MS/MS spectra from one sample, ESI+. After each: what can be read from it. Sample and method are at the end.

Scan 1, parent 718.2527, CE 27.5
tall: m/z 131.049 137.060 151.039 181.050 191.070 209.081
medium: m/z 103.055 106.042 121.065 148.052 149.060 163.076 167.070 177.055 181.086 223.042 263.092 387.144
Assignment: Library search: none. Formula candidates: C29H45NNaO18+ 0.55. The first would be C29H45NO18 as [M+Na]+. Under C29H45NNaO18+: main product ions: 387.144 C21H23O7+, 263.092 C14H15O5+, 223.042 C5H12NaO8+, 209.081 C11H13O4+, 191.070 C11H11O3+, 181.086 C10H13O3+, 181.050 C9H9O4+, 177.055 C10H9O3+, 167.070 C9H11O3+, 163.076 C10H11O2+, 151.039 C8H7O3+, 149.060 C9H9O2+, 137.060 C8H9O2+, 131.049 C9H7O+, 121.065 C8H9O+, 103.055 C8H7+.

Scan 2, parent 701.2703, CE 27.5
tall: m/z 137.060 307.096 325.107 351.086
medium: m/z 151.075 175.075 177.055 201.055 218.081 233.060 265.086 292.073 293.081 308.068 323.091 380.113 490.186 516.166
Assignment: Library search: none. Formula candidates: C38H41N2O11+ 0.60. The first would be C38H40N2O11 as [M+H]+. Under C38H41N2O11+: main product ions: 516.166 C29H26NO8+, 490.186 C28H28NO7+, 380.113 C21H18NO6+, 351.086 C20H15O6+, 325.107 C19H17O5+, 323.091 C19H15O5+, 307.096 C19H15O4+, 293.081 C18H13O4+, 265.086 C17H13O3+, 233.060 C16H9O2+, 218.081 C12H12NO3+, 201.055 C12H9O3+, 177.055 C10H9O3+, 175.075 C11H11O2+, 151.075 C9H11O2+, 137.060 C8H9O2+.

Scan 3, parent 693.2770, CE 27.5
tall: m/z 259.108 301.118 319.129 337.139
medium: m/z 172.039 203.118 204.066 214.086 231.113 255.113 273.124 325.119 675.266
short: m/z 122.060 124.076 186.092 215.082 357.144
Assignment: Tentative composition C35H41N4O11+.
Peaks:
- 172.039 = C10H6NO2+
- 186.092 = C12H12NO+
- 203.118 = C12H15N2O+
- 204.066 = C11H10NO3+
- 214.086 = C13H12NO2+
- 215.082 = C12H11N2O2+
- 231.113 = C13H15N2O2+
- 255.113 = C15H15N2O2+
- 259.108 = C14H15N2O3+
- 273.124 = C15H17N2O3+
- 301.118 = C16H17N2O4+
- 319.129 = C16H19N2O5+
- 325.119 = C18H17N2O4+
- 337.139 = C16H21N2O6+
- 357.144 = C19H21N2O5+
- 675.266 = C35H39N4O10+ (loss of H2O)

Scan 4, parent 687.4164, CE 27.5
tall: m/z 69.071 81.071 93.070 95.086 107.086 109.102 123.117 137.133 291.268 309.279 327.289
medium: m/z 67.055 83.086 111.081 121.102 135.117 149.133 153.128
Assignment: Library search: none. No formula scored well. Low-mass fragments fit 153.128 C10H17O+, 149.133 C11H17+, 137.133 C10H17+, 135.117 C10H15+, 123.117 C9H15+, 121.102 C9H13+, 111.081 C7H11O+, 109.102 C8H13+, 107.086 C8H11+, 95.086 C7H11+, 93.070 C7H9+, 83.086 C6H11+, 81.071 C6H9+.

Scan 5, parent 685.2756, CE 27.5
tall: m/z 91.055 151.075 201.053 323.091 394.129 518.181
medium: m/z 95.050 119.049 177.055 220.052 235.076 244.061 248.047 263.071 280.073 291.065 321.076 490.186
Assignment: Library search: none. Formula candidates: C30H45N4O12S+ 0.09. Low-mass fragments fit 95.050 C6H7O+, 91.055 C7H7+.

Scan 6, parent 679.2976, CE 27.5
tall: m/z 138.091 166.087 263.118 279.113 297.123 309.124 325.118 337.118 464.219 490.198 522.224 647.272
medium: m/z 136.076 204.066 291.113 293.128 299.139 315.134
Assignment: Tentatively Hv-NCC-1, COC(=O)C1C(=O)c2c([nH]c(Cc3[nH]c(C=O)c(C)c3CCO)c2C)C1c1[nH]c(CC2NC(=O)C(C(O)CO)=C2C)c(C)c1CCC(=O)O (C35H42N4O10, [M+H]+). Likely class: Tetrapyrroles and derivatives.
Chance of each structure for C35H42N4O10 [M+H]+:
- 58% Hv-NCC-1, COC(=O)C1C(=O)c2c([nH]c(Cc3[nH]c(C=O)c(C)c3CCO)c2C)C1c1[nH]c(CC2NC(=O)C(C(O)CO)=C2C)c(C)c1CCC(=O)O
- 42% something else
Peaks:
- 136.076 = C8H10NO+
- 138.091 = C8H12NO+
- 166.087 = C9H12NO2+
- 204.066 = C11H10NO3+
- 263.118 = C17H15N2O+
- 279.113 = C17H15N2O2+
- 291.113 = C18H15N2O2+
- 293.128 = C18H17N2O2+
- 297.123 = C17H17N2O3+
- 299.139 = C17H19N2O3+
- 309.124 = C18H17N2O3+
- 315.134 = C17H19N2O4+
- 325.118 = C18H17N2O4+
- 337.118 = C19H17N2O4+
- 464.219 = C26H30N3O5+
- 490.198 = C27H28N3O6+
- 522.224 = C28H32N3O7+
- 647.272 = C34H39N4O9+ (loss of CH4O)

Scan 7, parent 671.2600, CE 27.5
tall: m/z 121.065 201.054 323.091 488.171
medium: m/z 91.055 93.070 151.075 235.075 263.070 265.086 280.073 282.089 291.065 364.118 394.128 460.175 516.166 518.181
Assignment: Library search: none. No formula scored well. Low-mass fragments fit 121.065 C8H9O+, 93.070 C7H9+, 91.055 C7H7+.

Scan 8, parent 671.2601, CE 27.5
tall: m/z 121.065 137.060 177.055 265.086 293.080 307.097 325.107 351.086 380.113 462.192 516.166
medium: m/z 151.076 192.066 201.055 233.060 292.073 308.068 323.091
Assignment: Tentative composition C37H39N2O10+.
Peaks:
- 121.065 = C8H9O+
- 137.060 = C8H9O2+
- 151.076 = C9H11O2+
- 177.055 = C10H9O3+
- 192.066 = C10H10NO3+
- 201.055 = C12H9O3+
- 233.060 = C16H9O2+
- 265.086 = C17H13O3+
- 292.073 = C18H12O4+•
- 307.097 = C19H15O4+
- 308.068 = C18H12O5+•
- 323.091 = C19H15O5+
- 325.107 = C19H17O5+
- 351.086 = C20H15O6+
- 380.113 = C21H18NO6+
- 462.192 = C27H28NO6+
- 516.166 = C29H26NO8+

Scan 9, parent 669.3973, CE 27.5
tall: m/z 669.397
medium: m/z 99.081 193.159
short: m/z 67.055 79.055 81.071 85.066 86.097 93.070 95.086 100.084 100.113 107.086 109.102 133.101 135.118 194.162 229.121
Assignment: Tentative composition C37H58NaO9+.
Peaks:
- 67.055 = C5H7+
- 79.055 = C6H7+
- 81.071 = C6H9+
- 85.066 = C5H9O+
- 93.070 = C7H9+
- 95.086 = C7H11+
- 99.081 = C6H11O+
- 107.086 = C8H11+
- 109.102 = C8H13+
- 133.101 = C10H13+
- 135.118 = C10H15+
- 193.159 = C13H21O+
- 229.121 = C13H18NaO2+
- 669.397 = C37H58NaO9+ precursor

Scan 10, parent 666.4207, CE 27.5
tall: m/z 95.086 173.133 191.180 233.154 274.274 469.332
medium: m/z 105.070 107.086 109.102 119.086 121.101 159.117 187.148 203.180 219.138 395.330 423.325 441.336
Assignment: Tentative composition C36H60NO10+.
Peaks:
- 95.086 = C7H11+
- 105.070 = C8H9+
- 107.086 = C8H11+
- 109.102 = C8H13+
- 119.086 = C9H11+
- 121.101 = C9H13+
- 159.117 = C12H15+
- 173.133 = C13H17+
- 187.148 = C14H19+
- 191.180 = C14H23+
- 203.180 = C15H23+
- 219.138 = C14H19O2+
- 233.154 = C15H21O2+
- 274.274 = C16H36NO2+
- 441.336 = C29H45O3+
- 469.332 = C30H45O4+

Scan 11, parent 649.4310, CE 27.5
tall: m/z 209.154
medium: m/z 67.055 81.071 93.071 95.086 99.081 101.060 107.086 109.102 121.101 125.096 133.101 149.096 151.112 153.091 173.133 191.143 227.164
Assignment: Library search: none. Formula candidates: C37H61O9+ 0.81. The first would be C37H60O9 as [M+H]+. Under C37H61O9+: assigned ions: 227.164 C13H23O3+, 209.154 C13H21O2+, 191.143 C13H19O+, 173.133 C13H17+, 153.091 C9H13O2+, 151.112 C10H15O+, 149.096 C10H13O+, 133.101 C10H13+, 125.096 C8H13O+, 121.101 C9H13+, 109.102 C8H13+, 107.086 C8H11+, 101.060 C5H9O2+, 99.081 C6H11O+, 95.086 C7H11+, 93.071 C7H9+, 81.071 C6H9+, 67.055 C5H7+.

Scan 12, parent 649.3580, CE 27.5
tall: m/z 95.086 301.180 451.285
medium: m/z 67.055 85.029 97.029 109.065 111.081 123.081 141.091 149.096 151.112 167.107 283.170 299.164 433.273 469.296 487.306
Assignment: Ion C35H53O11+, likely [M+H-2H2O]+ of C35H56O13; structure open. Likely class: Steroids and steroid derivatives.
Peaks:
- 67.055 = C5H7+
- 85.029 = C4H5O2+
- 95.086 = C7H11+
- 97.029 = C5H5O2+
- 109.065 = C7H9O+
- 111.081 = C7H11O+
- 123.081 = C8H11O+
- 141.091 = C8H13O2+
- 149.096 = C10H13O+
- 151.112 = C10H15O+
- 167.107 = C10H15O2+
- 283.170 = C19H23O2+
- 299.164 = C19H23O3+
- 301.180 = C19H25O3+
- 451.285 = C29H39O4+
- 469.296 = C29H41O5+
- 487.306 = C29H43O6+

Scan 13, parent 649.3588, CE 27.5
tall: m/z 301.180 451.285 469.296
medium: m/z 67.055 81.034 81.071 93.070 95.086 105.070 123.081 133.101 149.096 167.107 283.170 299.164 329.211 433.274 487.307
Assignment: Ion C35H53O11+, likely [M+H-2H2O]+ of C35H56O13; structure open. Likely class: Steroids and steroid derivatives.
Peaks:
- 67.055 = C5H7+
- 81.034 = C5H5O+
- 81.071 = C6H9+
- 93.070 = C7H9+
- 95.086 = C7H11+
- 105.070 = C8H9+
- 123.081 = C8H11O+
- 133.101 = C10H13+
- 149.096 = C10H13O+
- 167.107 = C10H15O2+
- 283.170 = C19H23O2+
- 299.164 = C19H23O3+
- 301.180 = C19H25O3+
- 329.211 = C21H29O3+
- 451.285 = C29H39O4+
- 469.296 = C29H41O5+
- 487.307 = C29H43O6+

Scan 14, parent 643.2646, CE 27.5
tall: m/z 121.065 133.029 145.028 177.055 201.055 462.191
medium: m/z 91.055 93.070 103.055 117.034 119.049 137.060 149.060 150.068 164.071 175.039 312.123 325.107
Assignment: Tentatively Cannabisin E, COc1cc(C(O)C(Oc2ccc(C=CC(=O)NCCc3ccc(O)cc3)cc2OC)C(=O)NCCc2ccc(O)cc2)ccc1O (C36H38N2O9, [M+H]+).
Chance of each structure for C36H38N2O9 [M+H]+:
- 58% Cannabisin E, COc1cc(C(O)C(Oc2ccc(C=CC(=O)NCCc3ccc(O)cc3)cc2OC)C(=O)NCCc2ccc(O)cc2)ccc1O
- 11% COc1cc(C=CC(=O)NCCc2ccc(O)cc2)cc(OC(C(=O)NCCc2ccc(O)cc2)C(O)c2ccc(O)c(OC)c2)c1
- 31% something else
Peaks:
- 91.055 = C7H7+
- 93.070 = C7H9+
- 103.055 = C8H7+
- 117.034 = C8H5O+
- 119.049 = C8H7O+
- 121.065 = C8H9O+
- 133.029 = C8H5O2+
- 137.060 = C8H9O2+
- 145.028 = C9H5O2+
- 149.060 = C9H9O2+
- 164.071 = C9H10NO2+
- 175.039 = C10H7O3+
- 177.055 = C10H9O3+
- 201.055 = C12H9O3+
- 312.123 = C18H18NO4+
- 325.107 = C19H17O5+
- 462.191 = C27H28NO6+

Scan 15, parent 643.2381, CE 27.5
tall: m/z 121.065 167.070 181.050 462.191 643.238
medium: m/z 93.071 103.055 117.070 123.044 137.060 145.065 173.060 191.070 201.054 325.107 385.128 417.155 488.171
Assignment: Ion C33H39O13+, likely [M+H]+ of C33H38O13; structure open. Likely class: Furanoid lignans.
Peaks:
- 93.071 = C7H9+
- 103.055 = C8H7+
- 117.070 = C9H9+
- 121.065 = C8H9O+
- 123.044 = C7H7O2+
- 137.060 = C8H9O2+
- 145.065 = C10H9O+
- 167.070 = C9H11O3+
- 173.060 = C11H9O2+
- 181.050 = C9H9O4+
- 191.070 = C11H11O3+
- 201.054 = C12H9O3+
- 325.107 = C19H17O5+
- 385.128 = C21H21O7+
- 417.155 = C22H25O8+
- 643.238 = C33H39O13+ precursor

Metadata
Species named by the depositors: Bassia scoparia
MS platform: Q Exactive
Dataset: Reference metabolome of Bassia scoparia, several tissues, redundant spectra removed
